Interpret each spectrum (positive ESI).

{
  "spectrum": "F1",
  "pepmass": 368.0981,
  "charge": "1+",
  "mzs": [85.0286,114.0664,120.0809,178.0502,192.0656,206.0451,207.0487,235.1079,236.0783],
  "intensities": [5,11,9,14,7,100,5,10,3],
  "ion": ["C4H5O2+","","C8H10N+","C9H8NO3+","C10H10NO3+","C10H8NO4+","","",""]
}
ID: Likely formula C16H17NO9 ([M+H]+, ion C16H18NO9+). Estimated probability 0.72. tR 0.7 min.

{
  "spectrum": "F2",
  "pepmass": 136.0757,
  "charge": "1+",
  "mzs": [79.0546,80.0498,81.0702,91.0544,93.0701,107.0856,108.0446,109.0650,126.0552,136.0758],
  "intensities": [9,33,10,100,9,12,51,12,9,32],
  "ion": ["C6H7+","C5H6N+","C6H9+","C7H7+","C7H9+","","C6H6NO+","C7H9O+","","C8H10NO+ (precursor)"]
}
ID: Composition C8H10NO+; not identified further. This scan alone may not settle the call. Estimated probability 0.98. tR 0.7 min.

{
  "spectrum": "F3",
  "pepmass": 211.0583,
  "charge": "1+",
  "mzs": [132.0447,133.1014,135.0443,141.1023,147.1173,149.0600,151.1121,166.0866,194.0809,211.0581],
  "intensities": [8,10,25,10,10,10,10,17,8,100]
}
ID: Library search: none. No confident formula. tR 0.7 min.

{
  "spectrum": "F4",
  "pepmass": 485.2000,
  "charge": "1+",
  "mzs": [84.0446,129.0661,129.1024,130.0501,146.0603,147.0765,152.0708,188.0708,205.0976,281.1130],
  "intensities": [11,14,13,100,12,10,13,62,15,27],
  "ion": ["C4H6NO+","C5H9N2O2+","C6H13N2O+","C5H8NO3+","C9H8NO+","C5H11N2O3+","C8H10NO2+","C11H10NO2+","C11H13N2O2+","C13H17N2O5+"]
}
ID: Likely formula C24H28N4O7 ([M+H]+, ion C24H29N4O7+). Likely class: Carboxylic acids and derivatives. Estimated probability 0.75. tR 1.0 min.

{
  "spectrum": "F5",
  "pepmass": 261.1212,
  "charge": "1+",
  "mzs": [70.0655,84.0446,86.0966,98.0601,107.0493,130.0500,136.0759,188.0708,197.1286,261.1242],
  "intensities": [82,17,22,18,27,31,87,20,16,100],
  "ion": ["C4H8N+","C4H6NO+","C5H12N+","C5H8NO+","C7H7O+","C5H8NO3+","C8H10NO+","C11H10NO2+","","C14H17N2O3+ (precursor)"]
}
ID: [M+H]+ of C14H16N2O3; a weak lead is cyclo(tyrosyl-prolyl), O=C1NC(Cc2ccc(O)cc2)C(=O)N2CCCC12 or something close to it. Estimated probability 0.57. tR 1.5 min.
Ranked candidates for C14H16N2O3 [M+H]+: 0.16 cyclo(tyrosyl-prolyl), O=C1NC(Cc2ccc(O)cc2)C(=O)N2CCCC12; 0.84 not listed

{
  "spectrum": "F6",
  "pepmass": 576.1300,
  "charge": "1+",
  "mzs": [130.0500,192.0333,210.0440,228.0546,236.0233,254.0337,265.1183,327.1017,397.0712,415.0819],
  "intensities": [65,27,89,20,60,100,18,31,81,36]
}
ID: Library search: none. No confident formula. Fragments with one fitting formula: 130.0500 C5H8NO3+. tR 1.6 min.

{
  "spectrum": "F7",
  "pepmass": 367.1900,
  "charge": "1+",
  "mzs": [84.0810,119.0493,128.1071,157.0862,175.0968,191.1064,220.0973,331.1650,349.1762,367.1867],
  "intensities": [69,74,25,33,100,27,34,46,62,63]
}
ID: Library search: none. Candidate ion formulas, none certain: C15H31N2O6S+ (79% of fragment height). Fragments with one fitting formula: 84.0810 C5H10N+. tR 1.9 min.

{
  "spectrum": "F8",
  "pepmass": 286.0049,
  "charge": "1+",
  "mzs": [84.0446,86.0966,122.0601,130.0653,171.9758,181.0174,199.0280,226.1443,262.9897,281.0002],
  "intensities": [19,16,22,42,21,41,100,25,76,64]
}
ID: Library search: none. No confident formula. Fragments with one fitting formula: 84.0446 C4H6NO+. tR 1.9 min.

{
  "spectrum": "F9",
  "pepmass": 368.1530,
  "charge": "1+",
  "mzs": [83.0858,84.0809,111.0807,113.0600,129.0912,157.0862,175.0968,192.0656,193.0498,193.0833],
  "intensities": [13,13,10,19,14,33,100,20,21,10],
  "ion": ["C6H11+","","C7H11O+","C6H9O2+","C7H13O2+","C8H13O3+","C8H15O4+","C10H10NO3+","C10H9O4+",""]
}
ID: Tentative composition C14H26NO10+. This scan alone may not settle the call. Estimated probability 0.67. tR 2.0 min.

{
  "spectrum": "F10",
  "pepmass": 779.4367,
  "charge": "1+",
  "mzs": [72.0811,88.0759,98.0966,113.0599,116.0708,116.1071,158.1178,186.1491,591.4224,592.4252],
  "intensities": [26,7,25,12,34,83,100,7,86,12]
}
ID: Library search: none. No confident formula. Fragments with one fitting formula: 116.0708 C5H10NO2+, 98.0966 C6H12N+, 88.0759 C4H10NO+, 72.0811 C4H10N+. tR 2.0 min.

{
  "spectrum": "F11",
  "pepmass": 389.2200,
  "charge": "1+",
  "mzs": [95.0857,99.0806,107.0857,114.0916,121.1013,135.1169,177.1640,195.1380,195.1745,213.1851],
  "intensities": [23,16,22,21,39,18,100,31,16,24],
  "ion": ["C7H11+","C6H11O+","C8H11+","","C9H13+","C10H15+","C13H21+","C12H19O2+","C13H23O+","C13H25O2+"]
}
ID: Likely formula C19H32O8 ([M+H]+, ion C19H33O8+). Estimated probability 0.81. tR 2.1 min.

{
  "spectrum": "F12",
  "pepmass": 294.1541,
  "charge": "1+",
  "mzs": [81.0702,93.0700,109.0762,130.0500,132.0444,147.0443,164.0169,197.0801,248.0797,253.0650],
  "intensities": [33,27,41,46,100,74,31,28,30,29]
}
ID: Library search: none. No confident formula. Fragments with one fitting formula: 130.0500 C5H8NO3+, 109.0762 C6H9N2+, 93.0700 C7H9+, 81.0702 C6H9+. tR 2.2 min.

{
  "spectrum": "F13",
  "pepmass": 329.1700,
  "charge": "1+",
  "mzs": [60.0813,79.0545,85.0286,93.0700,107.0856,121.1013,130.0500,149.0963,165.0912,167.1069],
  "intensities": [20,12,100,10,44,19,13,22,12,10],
  "ion": ["C3H10N+","C6H7+","C4H5O2+","C7H9+","C8H11+","C9H13+","C5H8NO3+","C10H13O+","C10H13O2+","C10H15O2+"]
}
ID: Tentative composition C15H25N2O6+. This ion alone may not settle the call. Estimated probability 0.58. tR 2.2 min.

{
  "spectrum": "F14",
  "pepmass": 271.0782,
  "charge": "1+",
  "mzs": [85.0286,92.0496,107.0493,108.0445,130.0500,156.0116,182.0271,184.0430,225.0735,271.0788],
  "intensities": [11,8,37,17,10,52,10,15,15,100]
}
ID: Tentative composition C10H16NaO7+. This scan alone may not settle the call. tR 2.2 min.

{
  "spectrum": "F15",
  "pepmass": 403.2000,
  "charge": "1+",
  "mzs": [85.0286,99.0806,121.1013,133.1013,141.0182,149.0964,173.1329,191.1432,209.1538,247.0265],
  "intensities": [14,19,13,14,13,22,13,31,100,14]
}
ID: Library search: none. No confident formula. Fragments with one fitting formula: 173.1329 C13H17+, 133.1013 C10H13+, 121.1013 C9H13+, 85.0286 C4H5O2+. tR 2.3 min.

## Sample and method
Sample origin: Homo sapiens
Instrument: Q Exactive
Study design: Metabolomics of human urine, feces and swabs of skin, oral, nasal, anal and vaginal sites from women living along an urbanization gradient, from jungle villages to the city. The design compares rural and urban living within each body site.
Material: urine
Clinical group: healthy
Extract: methanol
Method: C18 positive ESI, Q Exactive
Title: Amerindians UrbanizationGradient
